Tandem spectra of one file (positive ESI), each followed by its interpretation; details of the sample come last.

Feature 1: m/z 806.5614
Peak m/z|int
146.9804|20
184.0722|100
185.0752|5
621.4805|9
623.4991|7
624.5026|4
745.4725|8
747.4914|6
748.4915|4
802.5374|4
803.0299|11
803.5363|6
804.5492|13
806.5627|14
Tentatively the lipid PC 38:7 (C46H78NO8P, [M+H]+). The selected precursor is its M+2 isotope peak. RT = 509 s

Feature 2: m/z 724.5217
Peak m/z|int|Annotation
121.0998|8|
133.1009|6|C10H13+
184.0719|22|C9H12O4+•
203.1789|10|C15H23+
266.2825|8|
279.2662|15|C17H36NaO+
339.2845|15|
361.2717|100|
362.2733|24|
364.2596|23|
542.4882|8|C34H65NNaO2+
583.5063|11|C37H68NaO3+
584.5114|7|C33H72NNaO3P+
666.4769|10|
Tentative composition C39H76NNaO7P+. Another ion of the same compound would help confirm this. RT = 521 s

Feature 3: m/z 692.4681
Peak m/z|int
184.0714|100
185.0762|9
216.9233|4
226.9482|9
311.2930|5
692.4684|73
Tentative composition C39H67NO7P+. This scan alone may not settle the call. RT = 520 s

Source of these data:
Organism: Mus musculus
Mass spectrometer: impact
Preparation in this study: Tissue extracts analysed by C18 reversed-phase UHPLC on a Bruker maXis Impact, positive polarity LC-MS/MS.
Method: C18 RP-UHPLC positive maXis Impact
Material: vagina
Treatment: Trichomonas colonization
